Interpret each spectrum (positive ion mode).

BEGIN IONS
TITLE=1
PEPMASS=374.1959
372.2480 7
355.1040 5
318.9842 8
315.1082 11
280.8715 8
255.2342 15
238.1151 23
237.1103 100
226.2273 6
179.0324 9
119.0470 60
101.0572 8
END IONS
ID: Ion formula probably C21H28NO5+. Another ion of the same compound would help confirm this. Elutes at 5.5 min.

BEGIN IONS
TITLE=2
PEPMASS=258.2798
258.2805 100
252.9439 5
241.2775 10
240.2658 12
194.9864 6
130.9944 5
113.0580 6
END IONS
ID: Ion formula probably C16H36NO+. Elutes at 5.6 min.

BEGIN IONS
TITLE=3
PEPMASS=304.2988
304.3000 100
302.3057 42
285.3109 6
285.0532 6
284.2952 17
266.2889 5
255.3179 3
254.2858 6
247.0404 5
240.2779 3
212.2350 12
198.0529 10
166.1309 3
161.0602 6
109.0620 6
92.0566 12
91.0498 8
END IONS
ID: Ion formula probably C21H38N+. Elutes at 5.6 min.

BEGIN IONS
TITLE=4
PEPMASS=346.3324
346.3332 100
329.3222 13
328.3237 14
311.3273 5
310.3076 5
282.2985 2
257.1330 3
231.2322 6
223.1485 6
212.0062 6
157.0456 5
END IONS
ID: Ion formula probably C20H44NO3+. Elutes at 5.8 min.

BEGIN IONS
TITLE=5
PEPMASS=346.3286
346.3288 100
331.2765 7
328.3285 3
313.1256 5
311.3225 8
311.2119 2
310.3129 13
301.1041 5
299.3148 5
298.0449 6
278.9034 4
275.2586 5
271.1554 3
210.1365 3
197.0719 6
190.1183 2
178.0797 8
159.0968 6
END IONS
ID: Ion formula probably C20H44NO3+. A better scan would help confirm this. Elutes at 5.8 min.

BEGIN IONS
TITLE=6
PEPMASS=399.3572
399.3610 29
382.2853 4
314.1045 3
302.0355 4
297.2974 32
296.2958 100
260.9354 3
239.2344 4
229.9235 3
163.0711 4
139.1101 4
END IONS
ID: Likely formula C23H46N2O3 ([M+H]+, ion C23H47N2O3+). Class: Carboxylic acids and derivatives. Elutes at 5.8 min.
Peak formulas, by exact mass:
  399.3610: C23H47N2O3+ precursor
  296.2958: C19H38NO+
Ranked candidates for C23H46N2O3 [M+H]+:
  pendecamaine, CCCCCCCCCCCCCCCC(=O)NCCC[N+](C)(C)CC(=O)[O-], p=0.41
  other, p=0.59

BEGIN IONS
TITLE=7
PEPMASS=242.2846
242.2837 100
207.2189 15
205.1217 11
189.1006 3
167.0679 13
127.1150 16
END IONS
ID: Ion formula C16H36N+; adduct and structure open. Elutes at 5.9 min.

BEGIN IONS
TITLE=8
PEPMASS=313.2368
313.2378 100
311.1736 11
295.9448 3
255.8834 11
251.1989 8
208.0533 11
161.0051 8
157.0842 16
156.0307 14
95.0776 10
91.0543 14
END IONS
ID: Ion formula probably C18H33O4+. Elutes at 5.9 min.

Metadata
Species: Homo sapiens
Instrument: maXis
Preparation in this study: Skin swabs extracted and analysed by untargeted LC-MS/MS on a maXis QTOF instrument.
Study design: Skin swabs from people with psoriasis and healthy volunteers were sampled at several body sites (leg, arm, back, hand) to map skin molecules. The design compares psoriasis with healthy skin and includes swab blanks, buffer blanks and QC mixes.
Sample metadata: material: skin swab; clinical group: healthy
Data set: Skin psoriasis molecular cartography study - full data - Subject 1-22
Keywords: Skin, Psoriasis
Repository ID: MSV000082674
